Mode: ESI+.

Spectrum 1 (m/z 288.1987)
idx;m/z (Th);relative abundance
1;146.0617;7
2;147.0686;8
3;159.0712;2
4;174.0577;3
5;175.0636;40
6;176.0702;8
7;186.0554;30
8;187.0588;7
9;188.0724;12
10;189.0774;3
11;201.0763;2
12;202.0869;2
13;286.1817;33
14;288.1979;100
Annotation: Probably not a sample metabolite as such: calcium adduct ion, CaC17H30N+. Estimated probability 0.56. Observed at 324 s.

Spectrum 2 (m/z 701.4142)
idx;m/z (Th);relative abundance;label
1;83.0480;13;
2;85.0286;15;C4H5O2+
3;177.0094;11;
4;211.1301;11;C10H20NaO3+
5;313.1410;12;
6;315.1099;70;C14H19O8+
7;318.1396;10;
8;333.1234;20;
9;391.1678;20;
10;409.2956;61;
11;410.2954;41;
12;503.2525;37;C24H39O11+ loss of C10H23NaO2
13;555.3564;20;
14;701.4122;100;C34H62NaO13+ precursor
Annotation: Ion formula probably C34H62NaO13+. This scan alone may not settle the call. Estimated probability 0.77. Observed at 324 s.
Candidates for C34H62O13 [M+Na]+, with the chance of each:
  0.07 CCCCCCCCCC(CC(=O)O)OC(=O)CC(CCCCCCC)OC1OC(C)C(O)C(O)C1OC1OC(C)C(O)C(O)C1O
  0.04 CCCCCCCCC(CC(=O)O)OC(=O)CC(CCCCCCCC)OC1OC(C)C(O)C(O)C1OC1OC(C)C(O)C(O)C1O
  0.03 CCCCCCCCCC(CC(=O)O)OC(=O)CC(CCCCCCC)OC1OC(C)C(O)C(OC2OC(C)C(O)C(O)C2O)C1O
  0.86 other

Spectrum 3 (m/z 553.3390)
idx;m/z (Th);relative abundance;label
1;137.1326;7;C10H17+
2;210.9605;9;
3;211.1308;35;
4;212.1287;11;
5;267.0732;7;C9H15O9+
6;299.1165;8;
7;304.8542;7;
8;306.1466;7;
9;311.0398;7;
10;316.9810;7;
11;357.1916;15;
12;407.2801;75;
13;409.2933;10;
14;553.3380;100;C28H50NaO9+ precursor
Annotation: Likely formula C28H50O9 ([M+Na]+, ion C28H50NaO9+). Class: Fatty Acyls. This scan alone may not settle the call. Estimated probability 0.92. Observed at 325 s.
Candidates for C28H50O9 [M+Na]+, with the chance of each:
  0.18 CCCCCCC=CCC(CC(=O)OC(CCCCCCC)CC(=O)O)OC1OC(C)C(O)C(O)C1O
  0.06 CCCCCCCC=CC(CC(=O)O)OC(=O)CC(CCCCCCC)OC1OC(C)C(O)C(O)C1O (in silico)
  0.76 other

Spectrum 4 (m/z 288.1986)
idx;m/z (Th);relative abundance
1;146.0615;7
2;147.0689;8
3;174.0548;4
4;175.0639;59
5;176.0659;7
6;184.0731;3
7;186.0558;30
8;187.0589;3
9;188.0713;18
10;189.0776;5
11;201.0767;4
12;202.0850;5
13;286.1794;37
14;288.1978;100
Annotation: Probably not a sample metabolite as such: calcium adduct ion, CaC17H30N+. Estimated probability 0.56. Observed at 326 s.

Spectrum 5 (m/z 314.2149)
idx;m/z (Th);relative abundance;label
1;146.0591;15;C9H8NO+ loss of C11H20O
2;147.0701;11;
3;159.0743;7;
4;174.0574;11;
5;175.0631;35;
6;176.0723;5;C10H10NO2+ loss of C10H18
7;188.0684;4;C11H10NO2+ loss of C9H18
8;189.0793;5;
9;190.0894;4;
10;193.1511;4;
11;198.0899;10;C13H12NO+ loss of C7H16O
12;202.0820;5;
13;312.1953;11;
14;314.2143;100;C20H28NO2+ precursor
Annotation: Likely formula C20H27NO2 ([M+H]+, ion C20H28NO2+). Class: Quinolines and derivatives. This scan alone may not settle the call. Estimated probability 0.86. Observed at 328 s.
Candidates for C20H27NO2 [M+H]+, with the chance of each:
  0.29 1-hydroxy-2-[(Z)-undec-4-enyl]quinolin-4-one, CCCCCCC=CCCCc1cc(=O)c2ccccc2n1O
  0.71 other

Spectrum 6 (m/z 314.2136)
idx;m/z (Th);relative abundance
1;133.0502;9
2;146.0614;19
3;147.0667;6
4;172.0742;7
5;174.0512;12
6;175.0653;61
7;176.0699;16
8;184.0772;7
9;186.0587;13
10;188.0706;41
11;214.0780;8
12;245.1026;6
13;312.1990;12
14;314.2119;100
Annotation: Likely metal adduct ion. Estimated probability 0.77. Observed at 330 s.

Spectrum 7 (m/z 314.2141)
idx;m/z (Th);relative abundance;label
1;146.0630;15;
2;147.0659;5;
3;160.0464;5;
4;161.0443;5;
5;174.0588;9;
6;175.0645;56;
7;176.0662;7;
8;184.0739;4;C12H10NO+ loss of C8H18O
9;188.0717;13;C11H10NO2+ loss of C9H18
10;189.0693;9;
11;198.0898;5;C13H12NO+ loss of C7H16O
12;252.2216;4;
13;312.1924;12;
14;314.2105;100;C20H28NO2+ precursor
Annotation: Ion formula probably C20H28NO2+. Class: Quinolines and derivatives. Estimated probability 0.61. Observed at 332 s.
Candidates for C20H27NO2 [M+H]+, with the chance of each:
  0.15 1-hydroxy-2-[(Z)-undec-4-enyl]quinolin-4-one, CCCCCCC=CCCCc1cc(=O)c2ccccc2n1O
  0.14 1-methoxy-3-methyl-2-[(E)-non-2-enyl]quinolin-4-one, CCCCCCC=CCc1c(C)c(=O)c2ccccc2n1OC
  0.71 other

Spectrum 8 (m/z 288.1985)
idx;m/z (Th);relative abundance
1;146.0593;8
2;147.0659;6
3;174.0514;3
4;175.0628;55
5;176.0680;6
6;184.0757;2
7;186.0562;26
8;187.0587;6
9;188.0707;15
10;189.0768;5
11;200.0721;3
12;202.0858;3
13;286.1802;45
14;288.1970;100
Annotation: Probably not a sample metabolite as such: calcium adduct ion, CaC17H30N+. Estimated probability 0.56. Observed at 334 s.

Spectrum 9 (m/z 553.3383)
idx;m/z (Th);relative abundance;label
1;169.0499;7;C8H9O4+
2;201.0072;6;
3;209.0804;6;
4;211.1323;33;
5;239.1645;8;
6;263.0435;7;
7;271.1169;11;
8;317.1238;6;
9;357.1867;79;
10;358.1901;7;
11;407.2764;65;C22H40NaO5+ loss of C6H10O4
12;408.2773;9;
13;459.2569;7;
14;553.3332;100;C28H50NaO9+ precursor
Annotation: Likely formula C28H50O9 ([M+Na]+, ion C28H50NaO9+). Class: Fatty Acyls. This scan alone may not settle the call. Estimated probability 0.91. Observed at 334 s.
Candidates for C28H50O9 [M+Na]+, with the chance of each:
  0.18 CCCCCCC=CCC(CC(=O)OC(CCCCCCC)CC(=O)O)OC1OC(C)C(O)C(O)C1O
  0.06 CCCCCCCC=CC(CC(=O)O)OC(=O)CC(CCCCCCC)OC1OC(C)C(O)C(O)C1O (in silico)
  0.76 other

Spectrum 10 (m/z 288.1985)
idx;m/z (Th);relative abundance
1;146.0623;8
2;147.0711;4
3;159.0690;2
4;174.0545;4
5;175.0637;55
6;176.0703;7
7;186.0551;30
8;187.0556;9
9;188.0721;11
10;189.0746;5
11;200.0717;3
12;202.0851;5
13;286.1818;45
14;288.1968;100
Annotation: Probably not a sample metabolite as such: calcium adduct ion, CaC17H30N+. Estimated probability 0.56. Observed at 336 s.

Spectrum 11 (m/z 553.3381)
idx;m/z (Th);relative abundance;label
1;187.0612;16;C8H11O5+
2;211.1316;42;
3;237.1484;15;
4;239.1664;16;C14H23O3+
5;245.1124;13;C13H18NaO3+
6;313.1024;12;
7;357.1877;100;
8;383.2127;13;
9;385.2186;13;
10;407.2738;33;C22H40NaO5+ loss of C6H10O4
11;409.2954;42;
12;437.2148;17;C21H34NaO8+ loss of C7H16O
13;465.2433;18;C23H38NaO8+ loss of C5H12O
14;553.3389;53;C28H50NaO9+ precursor
Annotation: Likely formula C28H50O9 ([M+Na]+, ion C28H50NaO9+). Class: Fatty Acyls. This scan alone may not settle the call. Estimated probability 0.92. Observed at 336 s.
Candidates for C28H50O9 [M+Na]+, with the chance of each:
  0.18 CCCCCCC=CCC(CC(=O)OC(CCCCCCC)CC(=O)O)OC1OC(C)C(O)C(O)C1O
  0.06 CCCCCCCC=CC(CC(=O)O)OC(=O)CC(CCCCCCC)OC1OC(C)C(O)C(O)C1O (in silico)
  0.76 other

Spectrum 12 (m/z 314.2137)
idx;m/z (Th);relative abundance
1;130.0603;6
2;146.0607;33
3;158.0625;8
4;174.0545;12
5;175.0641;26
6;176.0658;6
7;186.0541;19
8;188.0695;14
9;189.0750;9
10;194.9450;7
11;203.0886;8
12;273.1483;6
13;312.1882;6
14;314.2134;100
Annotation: Likely formula C20H27NO2 ([M+H]+, ion C20H28NO2+). Observed at 339 s.

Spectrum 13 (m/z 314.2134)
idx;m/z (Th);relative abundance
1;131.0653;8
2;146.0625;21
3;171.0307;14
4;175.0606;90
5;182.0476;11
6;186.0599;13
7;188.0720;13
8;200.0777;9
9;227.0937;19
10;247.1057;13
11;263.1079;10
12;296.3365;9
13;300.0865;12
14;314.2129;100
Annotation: Ion formula probably C20H28NO2+. Some main peaks are unassigned, so the spectrum may be mixed. Observed at 341 s.

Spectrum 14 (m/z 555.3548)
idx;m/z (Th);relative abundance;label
1;167.0000;8;
2;187.0569;10;C6H12NaO5+
3;211.1310;33;
4;239.1624;17;
5;270.1750;8;
6;287.1212;8;
7;301.0954;8;
8;357.1900;44;
9;358.1845;8;
10;385.2176;17;
11;409.1747;9;
12;409.2892;50;C22H42NaO5+ loss of C6H10O4
13;410.2852;20;
14;555.3488;100;C28H52NaO9+ precursor
Annotation: Likely formula C28H52O9 ([M+Na]+, ion C28H52NaO9+). This scan alone may not settle the call. Estimated probability 0.77. Observed at 342 s.
Candidates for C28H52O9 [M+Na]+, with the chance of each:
  0.30 CCCCCCCCCC(CC(=O)O)OC(=O)CC(CCCCCCC)OC1OC(C)C(O)C(O)C1O
  0.10 CCCCCCCCCC(CC(=O)OC(CCCCCCC)CC(=O)O)OC1OC(C)C(O)C(O)C1O
  0.60 other

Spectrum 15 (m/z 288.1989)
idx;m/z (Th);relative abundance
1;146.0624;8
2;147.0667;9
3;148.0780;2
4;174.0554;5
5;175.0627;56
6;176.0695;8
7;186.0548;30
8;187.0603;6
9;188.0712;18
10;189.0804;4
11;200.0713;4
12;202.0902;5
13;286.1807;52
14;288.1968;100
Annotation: Probably not a sample metabolite as such: calcium adduct ion, CaC17H30N+. Estimated probability 0.56. Observed at 343 s.

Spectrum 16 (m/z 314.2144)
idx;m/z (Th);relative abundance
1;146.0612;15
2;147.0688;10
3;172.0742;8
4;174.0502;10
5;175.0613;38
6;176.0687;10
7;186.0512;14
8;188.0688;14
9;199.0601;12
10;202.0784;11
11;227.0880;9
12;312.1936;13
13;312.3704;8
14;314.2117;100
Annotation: Ion formula probably C20H28NO2+. Observed at 343 s.

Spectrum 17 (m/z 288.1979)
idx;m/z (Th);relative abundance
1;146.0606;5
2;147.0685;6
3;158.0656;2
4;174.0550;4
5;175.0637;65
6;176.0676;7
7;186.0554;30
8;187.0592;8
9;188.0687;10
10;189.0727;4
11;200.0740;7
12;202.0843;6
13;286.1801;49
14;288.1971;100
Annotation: Probably not a sample metabolite as such: calcium adduct ion, CaC17H30N+. Estimated probability 0.56. Observed at 344 s.

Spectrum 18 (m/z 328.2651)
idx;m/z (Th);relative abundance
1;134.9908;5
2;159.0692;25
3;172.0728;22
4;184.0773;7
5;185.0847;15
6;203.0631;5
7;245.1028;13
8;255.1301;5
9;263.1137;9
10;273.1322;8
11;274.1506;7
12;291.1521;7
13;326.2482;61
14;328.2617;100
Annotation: Ion formula probably C22H34NO+. This scan alone may not settle the call. Observed at 345 s.

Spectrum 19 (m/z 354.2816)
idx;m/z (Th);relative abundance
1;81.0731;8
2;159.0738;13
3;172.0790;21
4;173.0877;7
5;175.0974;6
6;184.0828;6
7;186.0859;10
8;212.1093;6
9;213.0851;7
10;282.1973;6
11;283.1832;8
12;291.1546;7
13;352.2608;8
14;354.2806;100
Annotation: Ion formula probably C24H36NO+. This scan alone may not settle the call. Observed at 345 s.

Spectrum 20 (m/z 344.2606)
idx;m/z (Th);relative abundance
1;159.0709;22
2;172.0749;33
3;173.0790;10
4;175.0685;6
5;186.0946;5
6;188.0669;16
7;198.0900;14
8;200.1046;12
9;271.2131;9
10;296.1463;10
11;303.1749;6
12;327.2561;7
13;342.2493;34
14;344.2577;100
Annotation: Ion formula probably C22H34NO2+. This scan alone may not settle the call. Observed at 345 s.

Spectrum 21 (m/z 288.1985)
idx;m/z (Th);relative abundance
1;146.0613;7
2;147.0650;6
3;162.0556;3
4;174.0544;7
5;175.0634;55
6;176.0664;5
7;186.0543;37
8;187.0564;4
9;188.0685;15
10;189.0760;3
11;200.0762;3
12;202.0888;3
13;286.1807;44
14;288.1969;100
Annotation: Probably not a sample metabolite as such: calcium adduct ion, CaC17H30N+. Estimated probability 0.56. Observed at 347 s.

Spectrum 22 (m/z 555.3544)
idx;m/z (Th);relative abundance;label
1;85.0294;7;C4H5O2+
2;169.0484;5;
3;211.1304;40;
4;212.1367;8;
5;239.1623;11;
6;305.1362;5;
7;357.1901;34;
8;358.1844;6;
9;385.2195;17;
10;391.1688;5;
11;409.2913;32;C22H42NaO5+ loss of C6H10O4
12;410.3010;9;
13;437.2044;5;
14;555.3527;100;
Annotation: [M+Na]+ of C28H52O9; a weak lead is CCCCCCCCCC(CC(=O)O)OC(=O)CC(CCCCCCC)OC1OC(C)C(O)C(O)C1O or something close to it. Class: Fatty Acyls. Estimated probability 0.51. Observed at 349 s.
Candidates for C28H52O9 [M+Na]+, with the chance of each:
  0.41 CCCCCCCCCC(CC(=O)O)OC(=O)CC(CCCCCCC)OC1OC(C)C(O)C(O)C1O
  0.14 CCCCCCCCCC(CC(=O)OC(CCCCCCC)CC(=O)O)OC1OC(C)C(O)C(O)C1O
  0.45 other

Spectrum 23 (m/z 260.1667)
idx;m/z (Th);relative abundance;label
1;116.0525;2;
2;130.0606;2;
3;146.0617;5;C9H8NO+ loss of C7H14O
4;147.0666;11;
5;154.0609;3;
6;159.0707;4;
7;175.0627;64;
8;176.0725;5;C10H10NO2+ loss of C6H12
9;186.0588;7;
10;188.0709;13;C11H10NO2+ loss of C5H12
11;189.0753;2;
12;191.0405;2;
13;258.1505;3;
14;260.1671;100;C16H22NO2+ precursor
Annotation: Likely formula C16H21NO2 ([M+H]+, ion C16H22NO2+). Estimated probability 0.77. Observed at 349 s.
Candidates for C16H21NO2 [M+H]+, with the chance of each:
  0.38 2-heptyl-3-hydroxy-4(1H)-Quinolone, CCCCCCCc1nc2ccccc2c(O)c1O
  0.62 other

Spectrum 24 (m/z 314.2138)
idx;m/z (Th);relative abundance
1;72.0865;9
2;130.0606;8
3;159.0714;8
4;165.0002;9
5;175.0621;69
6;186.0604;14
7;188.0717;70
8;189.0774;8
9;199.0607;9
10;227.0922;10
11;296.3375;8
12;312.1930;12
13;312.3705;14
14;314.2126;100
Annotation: Ion formula probably C20H28NO2+. This scan alone may not settle the call. Observed at 349 s.

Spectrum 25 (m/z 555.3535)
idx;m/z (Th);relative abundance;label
1;98.9817;11;
2;179.0332;11;
3;197.0869;12;
4;211.1325;50;
5;239.1649;19;C14H23O3+
6;286.1736;11;
7;357.1854;32;C16H30NaO7+ loss of C12H22O2
8;358.1917;17;
9;386.2060;14;
10;394.8596;11;
11;409.2903;51;C22H42NaO5+ loss of C6H10O4
12;413.2187;9;C19H34NaO8+ loss of C9H18O
13;553.3224;10;
14;555.3482;100;C28H52NaO9+ precursor
Annotation: [M+Na]+ of C28H52O9; a weak lead is CCCCCCCCCC(CC(=O)O)OC(=O)CC(CCCCCCC)OC1OC(C)C(O)C(O)C1O or something close to it. Class: Fatty Acyls. This scan alone may not settle the call. Estimated probability 0.51. Observed at 351 s.
Candidates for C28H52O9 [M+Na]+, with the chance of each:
  0.36 CCCCCCCCCC(CC(=O)O)OC(=O)CC(CCCCCCC)OC1OC(C)C(O)C(O)C1O
  0.09 CCCCCCCCCC(CC(=O)OC(CCCCCCC)CC(=O)O)OC1OC(C)C(O)C(O)C1O
  0.55 other

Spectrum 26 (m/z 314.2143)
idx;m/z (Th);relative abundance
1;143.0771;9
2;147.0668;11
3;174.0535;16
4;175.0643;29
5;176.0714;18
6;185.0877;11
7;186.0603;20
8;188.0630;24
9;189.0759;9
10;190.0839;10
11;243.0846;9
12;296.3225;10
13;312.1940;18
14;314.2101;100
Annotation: Ion formula probably C20H28NO2+. This scan alone may not settle the call. Observed at 351 s.

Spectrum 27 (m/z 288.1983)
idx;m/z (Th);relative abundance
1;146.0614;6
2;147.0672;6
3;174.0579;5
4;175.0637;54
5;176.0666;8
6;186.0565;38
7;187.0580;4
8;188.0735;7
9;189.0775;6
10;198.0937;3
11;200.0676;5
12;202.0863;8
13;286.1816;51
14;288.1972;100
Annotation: Probably not a sample metabolite as such: calcium adduct ion, CaC17H30N+. Estimated probability 0.56. Observed at 353 s.

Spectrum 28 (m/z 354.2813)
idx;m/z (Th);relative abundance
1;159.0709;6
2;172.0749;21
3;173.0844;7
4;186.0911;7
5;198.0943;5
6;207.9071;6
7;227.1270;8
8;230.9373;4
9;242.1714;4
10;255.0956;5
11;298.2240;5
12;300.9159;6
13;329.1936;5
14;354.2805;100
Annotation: Composition C24H36NO+; not identified further. This scan alone may not settle the call. Observed at 353 s.

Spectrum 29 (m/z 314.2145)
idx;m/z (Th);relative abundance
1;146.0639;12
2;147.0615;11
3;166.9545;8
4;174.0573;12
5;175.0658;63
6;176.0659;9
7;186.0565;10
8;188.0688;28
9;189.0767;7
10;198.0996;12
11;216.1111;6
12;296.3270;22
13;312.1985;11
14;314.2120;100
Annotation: Ion formula probably C20H28NO2+. Observed at 353 s.

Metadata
Sample origin: Pseudomonas aeruginosa
Acquired on: microTOF LC
Study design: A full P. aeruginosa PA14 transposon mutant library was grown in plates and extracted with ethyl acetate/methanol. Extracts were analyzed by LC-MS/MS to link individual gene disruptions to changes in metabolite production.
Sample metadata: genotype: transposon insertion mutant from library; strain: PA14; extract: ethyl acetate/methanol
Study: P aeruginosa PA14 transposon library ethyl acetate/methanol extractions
